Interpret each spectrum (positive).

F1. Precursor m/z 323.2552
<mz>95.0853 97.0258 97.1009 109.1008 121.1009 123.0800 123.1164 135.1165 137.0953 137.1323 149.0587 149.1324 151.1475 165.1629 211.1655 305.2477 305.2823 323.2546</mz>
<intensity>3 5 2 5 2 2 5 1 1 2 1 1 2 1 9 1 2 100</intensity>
Low-mass fragments fit 165.1629 C12H21+, 151.1475 C11H19+, 123.1164 C9H15+, 121.1009 C9H13+, 109.1008 C8H13+, 97.1009 C7H13+, 95.0853 C7H11+. No formula scored well. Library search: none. RT = 20.3 min

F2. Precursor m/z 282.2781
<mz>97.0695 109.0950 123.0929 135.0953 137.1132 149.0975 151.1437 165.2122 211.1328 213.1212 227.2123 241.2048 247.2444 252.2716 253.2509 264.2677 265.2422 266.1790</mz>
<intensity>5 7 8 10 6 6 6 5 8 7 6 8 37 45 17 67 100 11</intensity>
C18H36NO+; most likely C18H35NO as [M+H]+. No structure assigned. RT = 20.3 min

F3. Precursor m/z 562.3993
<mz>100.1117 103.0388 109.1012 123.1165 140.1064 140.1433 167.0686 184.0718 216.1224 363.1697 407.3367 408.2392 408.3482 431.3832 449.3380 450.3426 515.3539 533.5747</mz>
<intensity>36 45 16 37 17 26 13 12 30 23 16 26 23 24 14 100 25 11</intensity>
Low-mass fragments fit 140.1433 C9H18N+, 123.1165 C9H15+, 109.1012 C8H13+, 103.0388 C4H7O3+, 100.1117 C6H14N+. No formula scored well. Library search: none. RT = 20.4 min

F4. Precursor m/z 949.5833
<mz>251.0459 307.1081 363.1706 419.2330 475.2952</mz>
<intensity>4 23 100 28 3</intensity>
Ion formula probably C56H87O8P2+. Confidence 0.68. RT = 20.5 min.
Assigned peaks: 251.0459 = C12H12O4P+
Structure candidates for C28H43O4P [2M+H]+, most likely first: bis(2,4-ditert-butylphenyl) hydrogen phosphate, CC(C)(C)c1ccc(OP(=O)(O)Oc2ccc(C(C)(C)C)cc2C(C)(C)C)c(C(C)(C)C)c1 (0.30) | something else (0.70)

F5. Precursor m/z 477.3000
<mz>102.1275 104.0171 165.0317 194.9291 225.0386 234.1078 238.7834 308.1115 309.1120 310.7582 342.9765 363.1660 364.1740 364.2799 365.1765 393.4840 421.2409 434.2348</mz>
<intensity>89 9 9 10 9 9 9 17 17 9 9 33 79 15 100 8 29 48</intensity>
Mass differences fit C4H8 to 421.2409. Low-mass fragments fit 102.1275 C6H16N+. No formula scored well. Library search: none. RT = 20.5 min

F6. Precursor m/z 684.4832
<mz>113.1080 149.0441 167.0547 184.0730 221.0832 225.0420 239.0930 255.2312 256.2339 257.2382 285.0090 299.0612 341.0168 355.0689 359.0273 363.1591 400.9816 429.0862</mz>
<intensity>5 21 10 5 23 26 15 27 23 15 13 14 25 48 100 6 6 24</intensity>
Likely siloxane background ion. Confidence 0.95. RT = 20.6 min

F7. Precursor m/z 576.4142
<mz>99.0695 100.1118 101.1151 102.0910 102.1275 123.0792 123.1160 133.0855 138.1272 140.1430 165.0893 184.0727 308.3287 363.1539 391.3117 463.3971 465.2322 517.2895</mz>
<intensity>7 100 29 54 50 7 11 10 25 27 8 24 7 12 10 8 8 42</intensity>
Low-mass fragments fit 140.1430 C9H18N+, 138.1272 C9H16N+, 123.1160 C9H15+, 102.1275 C6H16N+, 100.1118 C6H14N+. No formula scored well. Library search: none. RT = 20.6 min

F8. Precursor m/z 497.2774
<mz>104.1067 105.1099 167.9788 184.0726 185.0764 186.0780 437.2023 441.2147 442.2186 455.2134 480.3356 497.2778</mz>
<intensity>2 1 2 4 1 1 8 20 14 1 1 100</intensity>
Ion formula probably C28H43NaO4P+. Another ion of the same compound would help confirm this. RT = 20.7 min

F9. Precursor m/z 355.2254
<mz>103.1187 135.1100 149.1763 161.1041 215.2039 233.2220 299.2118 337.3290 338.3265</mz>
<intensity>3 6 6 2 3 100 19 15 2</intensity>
Ion formula C23H31O3+; adduct and structure open. This scan alone may not settle the call. Much of the strong signal is not assigned to this ion. RT = 20.8 min

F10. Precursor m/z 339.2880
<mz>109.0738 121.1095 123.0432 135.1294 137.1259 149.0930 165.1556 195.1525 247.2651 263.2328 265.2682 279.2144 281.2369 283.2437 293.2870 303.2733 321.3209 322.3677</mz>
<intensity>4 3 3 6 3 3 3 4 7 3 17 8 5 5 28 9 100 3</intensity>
Ion formula probably C21H39O3+. Much of the strong signal is not assigned to this ion. RT = 20.8 min

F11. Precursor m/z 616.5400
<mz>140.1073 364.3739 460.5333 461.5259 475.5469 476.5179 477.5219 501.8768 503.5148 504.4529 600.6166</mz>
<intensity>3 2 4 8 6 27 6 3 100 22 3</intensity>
Likely inorganic or metal-containing ion. This scan alone may not settle the call. Confidence 0.78. RT = 20.8 min

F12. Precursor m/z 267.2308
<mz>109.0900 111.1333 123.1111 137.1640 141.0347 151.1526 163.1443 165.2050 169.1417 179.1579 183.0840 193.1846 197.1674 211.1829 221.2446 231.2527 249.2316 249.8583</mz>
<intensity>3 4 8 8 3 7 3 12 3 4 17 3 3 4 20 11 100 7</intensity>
Ion formula probably C17H31O2+. This scan alone may not settle the call. Much of the strong signal is not assigned to this ion. RT = 20.9 min

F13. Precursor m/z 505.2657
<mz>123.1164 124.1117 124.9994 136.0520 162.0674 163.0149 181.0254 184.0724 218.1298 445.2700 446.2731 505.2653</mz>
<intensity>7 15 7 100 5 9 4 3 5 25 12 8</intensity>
Low-mass fragments fit 124.1117 C8H14N+, 123.1164 C9H15+. Candidate ion formulas, none certain: C23H42N2O8P+ 0.10. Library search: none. RT = 20.9 min

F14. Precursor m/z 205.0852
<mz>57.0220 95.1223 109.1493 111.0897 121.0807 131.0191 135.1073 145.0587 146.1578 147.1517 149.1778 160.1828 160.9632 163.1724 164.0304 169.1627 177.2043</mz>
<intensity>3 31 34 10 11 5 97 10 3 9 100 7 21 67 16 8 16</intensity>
Ion formula C12H13O3+; adduct and structure open. This scan alone may not settle the call. Much of the strong signal is not assigned to this ion. RT = 20.9 min

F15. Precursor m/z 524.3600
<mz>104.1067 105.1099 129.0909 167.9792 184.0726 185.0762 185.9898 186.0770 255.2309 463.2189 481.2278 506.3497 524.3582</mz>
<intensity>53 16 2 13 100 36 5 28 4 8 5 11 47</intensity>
Ion formula probably C26H53NO7P+. Class: Glycerophospholipids. The selected precursor is its M+2 isotope peak. Confidence 0.89. RT = 21.0 min

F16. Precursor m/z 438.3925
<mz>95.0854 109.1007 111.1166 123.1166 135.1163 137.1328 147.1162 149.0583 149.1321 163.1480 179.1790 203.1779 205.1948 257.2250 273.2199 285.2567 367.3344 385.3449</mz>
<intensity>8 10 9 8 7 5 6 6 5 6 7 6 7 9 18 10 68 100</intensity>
C27H52NO3+; most likely C27H48O3 as [M+NH4]+. No structure assigned. Confidence 0.80. RT = 21.1 min.
Assigned peaks: 95.0854 = C7H11+ | 109.1007 = C8H13+ | 111.1166 = C8H15+ | 123.1166 = C9H15+ | 135.1163 = C10H15+ | 137.1328 = C10H17+ | 147.1162 = C11H15+ | 149.0583 = C9H9O2+ | 149.1321 = C11H17+ | 163.1480 = C12H19+ | 179.1790 = C13H23+ | 203.1779 = C15H23+ | 205.1948 = C15H25+ | 367.3344 = C27H43+ loss of H9NO3 | 385.3449 = C27H45O+ loss of 2 H2O + NH3
Structure candidates for C27H48O3 [M+NH4]+, most likely first: Cholestane-3,5,6-triol, CC(C)CCCC(C)C1CCC2C3CC(O)C4(O)CC(O)CCC4(C)C3CCC12C (0.07) | 5beta-Cholestane-3beta,7alpha,25-triol, CC(CCCC(C)(C)O)C1CCC2C3C(O)CC4CC(O)CCC4(C)C3CCC12C (0.04) | 5beta-cholestane-3alpha,7alpha,12alpha-triol, CC(C)CCCC(C)C1CCC2C3C(O)CC4CC(O)CCC4(C)C3CC(O)C12C (0.04) | something else (0.85)

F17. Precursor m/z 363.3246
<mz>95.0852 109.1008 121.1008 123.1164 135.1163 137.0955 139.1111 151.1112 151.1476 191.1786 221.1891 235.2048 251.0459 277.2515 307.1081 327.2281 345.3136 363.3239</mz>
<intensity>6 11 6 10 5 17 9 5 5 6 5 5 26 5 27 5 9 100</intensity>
Ion formula probably C24H43O2+. Confidence 0.81. RT = 21.3 min.
Assigned peaks: 95.0852 = C7H11+ | 109.1008 = C8H13+ | 121.1008 = C9H13+ | 123.1164 = C9H15+ | 135.1163 = C10H15+ | 137.0955 = C9H13O+ | 139.1111 = C9H15O+ | 151.1112 = C10H15O+ | 151.1476 = C11H19+ | 191.1786 = C14H23+ loss of C10H20O2 | 221.1891 = C15H25O+ loss of C9H18O | 235.2048 = C16H27O+ loss of C8H16O | 277.2515 = C19H33O+ loss of C5H10O | 345.3136 = C24H41O+ loss of H2O | 363.3239 = C24H43O2+ precursor

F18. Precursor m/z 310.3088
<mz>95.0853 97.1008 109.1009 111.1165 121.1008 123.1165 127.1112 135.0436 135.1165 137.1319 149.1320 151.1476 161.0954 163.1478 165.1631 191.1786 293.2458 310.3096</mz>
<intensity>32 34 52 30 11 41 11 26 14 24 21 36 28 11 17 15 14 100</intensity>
Ion formula probably C20H40NO+. Confidence 0.55. RT = 21.3 min.
Assigned peaks: 95.0853 = C7H11+ | 97.1008 = C7H13+ | 109.1009 = C8H13+ | 111.1165 = C8H15+ loss of C12H25NO | 121.1008 = C9H13+ loss of C11H27NO | 123.1165 = C9H15+ loss of C11H25NO | 127.1112 = C8H15O+ loss of C12H25N | 135.1165 = C10H15+ loss of C10H25NO | 137.1319 = C10H17+ loss of C10H23NO | 149.1320 = C11H17+ loss of C9H23NO | 151.1476 = C11H19+ loss of C9H21NO | 163.1478 = C12H19+ loss of C8H21NO | 165.1631 = C12H21+ loss of C8H19NO | 310.3096 = C20H40NO+ precursor

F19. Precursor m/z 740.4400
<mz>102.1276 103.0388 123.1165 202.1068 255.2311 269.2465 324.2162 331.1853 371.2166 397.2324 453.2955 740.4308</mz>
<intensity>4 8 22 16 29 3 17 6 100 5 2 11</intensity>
Low-mass fragments fit 123.1165 C9H15+, 103.0388 C4H7O3+. No formula scored well. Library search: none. RT = 21.3 min

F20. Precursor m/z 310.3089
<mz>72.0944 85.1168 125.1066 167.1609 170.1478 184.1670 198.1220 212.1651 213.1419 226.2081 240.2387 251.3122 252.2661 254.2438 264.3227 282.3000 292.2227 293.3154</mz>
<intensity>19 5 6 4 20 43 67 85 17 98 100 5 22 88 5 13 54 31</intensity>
Ion formula probably C20H40NO+. Much of the strong signal is not assigned to this ion. RT = 21.5 min

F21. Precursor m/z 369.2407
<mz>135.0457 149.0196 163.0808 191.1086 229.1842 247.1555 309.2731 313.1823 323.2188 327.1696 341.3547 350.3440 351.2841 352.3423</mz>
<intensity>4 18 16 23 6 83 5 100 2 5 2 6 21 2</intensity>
Ion formula C24H33O3+; adduct and structure open. This scan alone may not settle the call. RT = 21.6 min

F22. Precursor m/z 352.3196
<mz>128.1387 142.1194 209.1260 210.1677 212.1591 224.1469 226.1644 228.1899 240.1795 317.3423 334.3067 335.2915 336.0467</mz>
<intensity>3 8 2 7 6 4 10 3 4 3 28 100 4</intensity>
Ion formula probably C22H42NO2+. Confidence 0.84. RT = 21.7 min.
Assigned peaks: 335.2915 = C22H39O2+ loss of NH3

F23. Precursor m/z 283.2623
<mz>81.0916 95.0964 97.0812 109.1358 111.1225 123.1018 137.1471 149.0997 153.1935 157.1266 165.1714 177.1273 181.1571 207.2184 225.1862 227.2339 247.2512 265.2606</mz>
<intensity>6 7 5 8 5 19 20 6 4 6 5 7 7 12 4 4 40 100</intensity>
Ion formula probably C18H35O2+. Much of the strong signal is not assigned to this ion. RT = 21.7 min

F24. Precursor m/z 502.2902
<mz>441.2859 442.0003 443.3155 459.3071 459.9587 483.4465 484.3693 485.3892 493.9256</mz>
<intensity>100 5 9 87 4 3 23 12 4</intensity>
Ion formula C23H46NNaO7P+; adduct and structure open. This scan alone may not settle the call. Much of the strong signal is not assigned to this ion. RT = 21.7 min

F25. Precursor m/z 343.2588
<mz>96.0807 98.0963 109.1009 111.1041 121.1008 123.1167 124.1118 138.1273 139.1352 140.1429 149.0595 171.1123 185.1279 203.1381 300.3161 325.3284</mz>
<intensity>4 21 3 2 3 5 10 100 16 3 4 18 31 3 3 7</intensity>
Ion formula probably C21H36NaO2+. Another ion of the same compound would help confirm this. RT = 21.7 min

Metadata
Organism: Homo sapiens
Acquired on: LTQ Orbitrap Velos
Preparation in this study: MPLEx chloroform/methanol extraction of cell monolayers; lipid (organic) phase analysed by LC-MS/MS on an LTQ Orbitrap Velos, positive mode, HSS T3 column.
This injection: method: lipidomics LC-MS/MS positive mode, HSS T3 column, LTQ Orbitrap Velos; treatment: mock infection; time: 36 h; material: primary human airway epithelial cells
Title: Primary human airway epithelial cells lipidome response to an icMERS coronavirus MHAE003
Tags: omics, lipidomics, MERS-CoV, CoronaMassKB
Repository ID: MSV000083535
